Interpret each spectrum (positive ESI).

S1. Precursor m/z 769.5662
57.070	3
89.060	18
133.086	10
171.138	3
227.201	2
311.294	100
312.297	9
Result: Tentatively CCCCCCCCCCCCCCCCCC(=O)OCCOCCOCCOCCOCCOCCOCCOCCOCCOCCOCCO or a related isomer (C40H80O13, [M+H]+). RT = 510 s.
Chance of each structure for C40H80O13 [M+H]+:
  CCCCCCCCCCCCCCCCCC(=O)OCCOCCOCCOCCOCCOCCOCCOCCOCCOCCOCCO 0.67
  none of these 0.33
Peaks:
  89.060 = C4H9O2+
  311.294 = C20H39O2+

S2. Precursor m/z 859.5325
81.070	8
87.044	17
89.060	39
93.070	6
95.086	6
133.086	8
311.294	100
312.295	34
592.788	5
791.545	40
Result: By mass alone: 95.086 C7H11+, 93.070 C7H9+, 89.060 C4H9O2+, 87.044 C4H7O2+, 81.070 C6H9+. Commonly read as 89.060 (polyethylene glycol unit), though other structures fit. RT = 510 s

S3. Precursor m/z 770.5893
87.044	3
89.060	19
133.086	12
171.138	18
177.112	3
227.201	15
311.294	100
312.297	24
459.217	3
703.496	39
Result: By mass alone: 89.060 C4H9O2+. Commonly read as 89.060 (polyethylene glycol unit), though other structures fit. RT = 513 s

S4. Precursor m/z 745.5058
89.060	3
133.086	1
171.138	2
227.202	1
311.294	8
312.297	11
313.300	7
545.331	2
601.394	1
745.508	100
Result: Ion formula probably C38H74NaO12+. RT = 513 s

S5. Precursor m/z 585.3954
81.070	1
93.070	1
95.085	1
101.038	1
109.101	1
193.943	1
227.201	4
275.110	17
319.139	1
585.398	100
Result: Tentatively CCCCCCCCCCCCCCCCCC(=O)OCCOCCOCCOCCOCCOCC(=O)O or a related isomer (C30H58O9, [M+Na]+). RT = 514 s.
Chance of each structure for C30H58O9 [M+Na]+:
  CCCCCCCCCCCCCCCCCC(=O)OCCOCCOCCOCCOCCOCC(=O)O 0.63
  none of these 0.37
Peaks:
  81.070 = C6H9+
  93.070 = C7H9+
  95.085 = C7H11+
  101.038 = C8H5+
  109.101 = C8H13+
  227.201 = C14H27O2+
  275.110 = C10H20NaO7+
  319.139 = C14H23O8+
  585.398 = C30H58NaO9+ (precursor)

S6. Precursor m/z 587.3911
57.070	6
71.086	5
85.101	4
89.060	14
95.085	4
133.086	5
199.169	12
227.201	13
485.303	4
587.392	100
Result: Tentative formulas, best first: C35H55O7+ 0.28. By mass alone: 95.085 C7H11+, 89.060 C4H9O2+, 85.101 C6H13+, 71.086 C5H11+, 57.070 C4H9+. Commonly read as 89.060 (polyethylene glycol unit), though other structures fit. RT = 518 s

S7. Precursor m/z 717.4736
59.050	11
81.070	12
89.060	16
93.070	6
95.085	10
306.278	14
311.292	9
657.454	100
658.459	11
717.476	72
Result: Likely formula C36H70O12 ([M+Na]+, ion C36H70NaO12+). A better scan would help confirm this. RT = 519 s.
Chance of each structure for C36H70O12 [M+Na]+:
  CCCCCCCCCCCCCCCCCC(=O)OCCOCCOCCOCCOCCOCCOCCOCCOCC(=O)O 0.31
  none of these 0.69
Peaks:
  59.050 = C3H7O+
  81.070 = C6H9+
  89.060 = C4H9O2+
  93.070 = C7H9+
  95.085 = C7H11+
  657.454 = C34H66NaO10+
  717.476 = C36H70NaO12+ (precursor)

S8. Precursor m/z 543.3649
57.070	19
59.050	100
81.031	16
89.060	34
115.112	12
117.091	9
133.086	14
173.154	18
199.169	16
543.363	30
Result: By mass alone: 173.154 C10H21O2+, 89.060 C4H9O2+, 59.050 C3H7O+, 57.070 C4H9+. Commonly read as 89.060 (polyethylene glycol unit), though other structures fit. RT = 520 s

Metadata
Source: Homo sapiens
Mass spectrometer: Q Exactive
Study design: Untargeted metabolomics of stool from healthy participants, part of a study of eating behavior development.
Extract: ethanol-water (9:1)
Method: C18 RP-UHPLC, Q Exactive, positive mode
Clinical group: healthy
Material: stool
Data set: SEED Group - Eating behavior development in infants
